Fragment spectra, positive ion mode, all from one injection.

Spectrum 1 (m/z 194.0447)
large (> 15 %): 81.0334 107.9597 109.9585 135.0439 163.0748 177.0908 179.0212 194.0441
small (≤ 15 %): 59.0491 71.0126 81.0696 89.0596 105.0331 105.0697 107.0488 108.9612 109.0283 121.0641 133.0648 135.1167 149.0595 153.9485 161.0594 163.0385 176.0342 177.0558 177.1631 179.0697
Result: Best ion formula, uncertain: C9H8NO4+. RT 448 s.

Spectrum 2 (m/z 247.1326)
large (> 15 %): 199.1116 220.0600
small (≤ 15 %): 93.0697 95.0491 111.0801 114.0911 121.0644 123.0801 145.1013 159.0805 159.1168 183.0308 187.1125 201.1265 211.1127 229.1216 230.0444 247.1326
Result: The ion is C15H19O3+. Some main peaks are unassigned, so the spectrum may be mixed. RT 451 s.

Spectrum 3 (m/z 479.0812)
large (> 15 %): 123.0438 [C7H7O2+] 153.0180 [C7H5O4+] 249.0393 [C12H9O6+] 309.0601 [C14H13O8+]
small (≤ 15 %): 67.0541 [C5H7+] 95.0491 [C6H7O+] 113.0592 [C6H9O2+] 139.0389 [C7H7O3+] 176.0708 188.0702 222.0746 235.0237 [C11H7O6+] 401.0840 [C20H17O9+] 470.4465
Result: Ion C21H19O13+, likely [M+H]+ of C21H18O13; structure open. RT 460 s.

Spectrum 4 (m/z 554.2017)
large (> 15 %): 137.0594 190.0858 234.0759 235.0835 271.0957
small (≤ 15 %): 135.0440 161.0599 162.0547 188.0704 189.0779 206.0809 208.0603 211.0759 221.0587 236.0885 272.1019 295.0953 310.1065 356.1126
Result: Formula candidates: C29H32NO10+ (score 0.55, explains 97%). Assuming C29H32NO10+: fragment formulas: 356.1126 C19H18NO6+, 310.1065 C18H16NO4+, 295.0953 C18H15O4+, 271.0957 C16H15O4+, 234.0759 C12H12NO4+, 221.0587 C15H9O2+, 211.0759 C14H11O2+, 208.0603 C10H10NO4+, 206.0809 C11H12NO3+, 190.0858 C11H12NO2+, 188.0704 C11H10NO2+, 162.0547 C9H8NO2+, 161.0599 C10H9O2+, 137.0594 C8H9O2+, 135.0440 C8H7O2+. RT 451 s.

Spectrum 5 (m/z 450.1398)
large (> 15 %): 176.0704 [C10H10NO2+] 188.0705 [C11H10NO2+] 222.0759 [C11H12NO4+] 234.0757 [C12H12NO4+]
small (≤ 15 %): 161.0598 [C10H9O2+] 177.0743 190.0861 [C11H12NO2+] 194.0810 [C10H12NO3+] 206.0816 [C11H12NO3+] 208.0599 [C10H10NO4+] 223.0792 235.0823 [C9H15O7+] 252.0864 [C12H14NO5+]
Result: Best ion formula, uncertain: C21H24NO10+. RT 454 s.

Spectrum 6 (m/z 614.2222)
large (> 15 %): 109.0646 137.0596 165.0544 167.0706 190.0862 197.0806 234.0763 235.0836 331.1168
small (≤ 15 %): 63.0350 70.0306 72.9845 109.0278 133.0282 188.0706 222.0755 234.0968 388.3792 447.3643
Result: Formula candidates: C31H36NO12+ (score 0.48, explains 88%). RT 450 s.

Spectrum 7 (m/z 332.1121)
large (> 15 %): 98.9839 149.0597 [C9H9O2+] 208.0604 [C10H10NO4+] 285.0870
small (≤ 15 %): 91.0543 [C7H7+] 102.9602 121.0644 [C8H9O+] 123.0444 [C7H7O2+] 135.9851 137.0601 [C8H9O2+] 153.0181 [C7H5O4+] 162.0551 [C9H8NO2+] 253.0850 [C16H13O3+] 286.0710 [C15H12NO5+]
Result: Ion C17H18NO6+, likely [M+H]+ of C17H17NO6; structure open. RT 447 s.

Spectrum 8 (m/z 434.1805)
large (> 15 %): 176.0703 [C10H10NO2+] 188.0702 [C11H10NO2+] 222.0757 [C11H12NO4+] 234.0757 [C12H12NO4+]
small (≤ 15 %): 161.0593 [C10H9O2+] 163.0750 [C10H11O2+] 177.0737 189.0739 190.0857 [C11H12NO2+] 194.0806 [C10H12NO3+] 206.0807 [C11H12NO3+] 208.0601 [C10H10NO4+] 223.0790 235.0811 252.0862 [C12H14NO5+]
Result: Best ion formula, uncertain: C22H28NO8+. RT 459 s.

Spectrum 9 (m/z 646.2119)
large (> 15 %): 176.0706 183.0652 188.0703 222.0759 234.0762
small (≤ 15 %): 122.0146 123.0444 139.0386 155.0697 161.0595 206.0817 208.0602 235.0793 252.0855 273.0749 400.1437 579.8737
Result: Formula candidates: C31H36NO14+ (score 0.60, explains 92%). If right, neutral C31H32O14, [M+NH4]+. Assuming C31H36NO14+: peaks explained: 400.1437 C14H26NO12+, 273.0749 C15H13O5+, 252.0855 C12H14NO5+, 234.0762 C12H12NO4+, 222.0759 C11H12NO4+, 208.0602 C10H10NO4+, 206.0817 C11H12NO3+, 188.0703 C11H10NO2+, 183.0652 C9H11O4+, 176.0706 C10H10NO2+, 161.0595 C10H9O2+, 155.0697 C8H11O3+, 139.0386 C7H7O3+, 123.0444 C7H7O2+. RT 457 s.

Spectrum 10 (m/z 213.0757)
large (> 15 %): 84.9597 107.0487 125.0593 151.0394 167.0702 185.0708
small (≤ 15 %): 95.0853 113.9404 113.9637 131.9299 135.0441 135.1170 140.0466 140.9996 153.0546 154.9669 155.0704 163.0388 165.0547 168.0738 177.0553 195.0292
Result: Neutral losses: CH2O2 to 167.0702. By mass alone: 155.0704 C8H11O3+. RT 453 s.

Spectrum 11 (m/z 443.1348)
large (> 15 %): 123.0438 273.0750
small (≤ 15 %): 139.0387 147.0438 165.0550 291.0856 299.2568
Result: Formula candidates: C23H23O9+ (score 0.38, explains 92%). RT 459 s.

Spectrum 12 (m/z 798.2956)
large (> 15 %): 137.0593 [C8H9O2+] 176.0703 [C10H10NO2+] 188.0704 [C11H10NO2+] 222.0756 [C11H12NO4+] 234.0757 [C12H12NO4+] 252.0862 [C12H14NO5+] 271.0948 [C16H15O4+]
small (≤ 15 %): 183.0648 [C9H11O4+] 190.0859 [C11H12NO2+] 206.0816 [C11H12NO3+] 208.0603 [C10H10NO4+] 223.0793 235.0789 283.0971 [C17H15O4+]
Result: Best ion formula, uncertain: C40H48NO16+. RT 450 s.

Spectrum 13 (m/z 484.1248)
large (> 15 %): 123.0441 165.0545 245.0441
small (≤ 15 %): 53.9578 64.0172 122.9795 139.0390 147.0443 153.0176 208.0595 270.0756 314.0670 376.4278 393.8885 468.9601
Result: By mass alone: 139.0390 C7H7O3+, 123.0441 C7H7O2+. Formula candidates: C24H22NO10+ (score 0.26, explains 83%). RT 459 s.

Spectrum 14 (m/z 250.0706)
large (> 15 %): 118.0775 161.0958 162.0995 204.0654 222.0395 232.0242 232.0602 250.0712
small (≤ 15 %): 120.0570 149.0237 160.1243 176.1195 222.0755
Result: Ion C12H12NO5+, likely [M+H]+ of C12H11NO5; structure open. RT 452 s.

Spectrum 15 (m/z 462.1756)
large (> 15 %): 176.0703 [C10H10NO2+] 188.0703 [C11H10NO2+] 222.0757 [C11H12NO4+] 234.0757 [C12H12NO4+] 252.0863 [C12H14NO5+]
small (≤ 15 %): 73.0466 149.0448 [C5H9O5+] 149.0593 [C9H9O2+] 161.0596 [C10H9O2+] 177.0547 [C10H9O3+] 181.0861 [C10H13O3+] 189.0738 206.0812 [C11H12NO3+] 208.0609 [C10H10NO4+] 209.0811 [C11H13O4+] 235.0814 341.0171 359.0274
Result: Best ion formula, uncertain: C23H28NO9+. RT 449 s.

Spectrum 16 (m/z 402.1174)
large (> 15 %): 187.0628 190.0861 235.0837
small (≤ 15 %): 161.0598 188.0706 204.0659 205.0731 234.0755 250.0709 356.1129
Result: Formula candidates: C20H20NO8+ (score 0.88, explains 86%). If right, neutral C20H19NO8, [M+H]+. Assuming C20H20NO8+: main product ions: 356.1129 C19H18NO6+, 250.0709 C12H12NO5+, 234.0755 C12H12NO4+, 204.0659 C11H10NO3+, 190.0861 C11H12NO2+, 188.0706 C11H10NO2+, 161.0598 C10H9O2+. RT 450 s.

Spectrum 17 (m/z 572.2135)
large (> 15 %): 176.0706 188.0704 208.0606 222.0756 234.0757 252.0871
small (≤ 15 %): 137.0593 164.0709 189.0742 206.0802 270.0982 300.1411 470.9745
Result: Formula candidates: C29H34NO11+ (score 0.38, explains 87%). RT 448 s.

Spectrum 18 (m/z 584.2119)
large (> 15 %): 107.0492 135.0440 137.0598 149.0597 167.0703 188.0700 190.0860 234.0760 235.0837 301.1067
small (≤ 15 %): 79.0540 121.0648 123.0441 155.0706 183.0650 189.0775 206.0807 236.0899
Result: By mass alone: 155.0706 C8H11O3+, 123.0441 C7H7O2+, 107.0492 C7H7O+, 79.0540 C6H7+. Formula candidates: C30H34NO11+ (score 0.45, explains 100%). RT 453 s.

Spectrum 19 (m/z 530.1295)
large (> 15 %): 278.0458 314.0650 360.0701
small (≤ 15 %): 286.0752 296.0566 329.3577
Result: Formula candidates: C25H24NO12+ (score 0.64, explains 92%); C17H30N3O12P2+ (score 0.19, explains 92%). Assuming C25H24NO12+: assigned ions: 360.0701 C17H14NO8+, 314.0650 C16H12NO6+, 296.0566 C16H10NO5+. RT 455 s.

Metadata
Listed for the study as a whole: Bacteria, Fungi
Instrument: Q Exactive Plus
Study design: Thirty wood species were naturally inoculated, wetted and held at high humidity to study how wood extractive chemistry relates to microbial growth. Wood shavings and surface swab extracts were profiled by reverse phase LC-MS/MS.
Extract: 50% methanol soak
Method: reverse phase LC-MS/MS, Q Exactive Plus
Material: wood shavings extract
Title: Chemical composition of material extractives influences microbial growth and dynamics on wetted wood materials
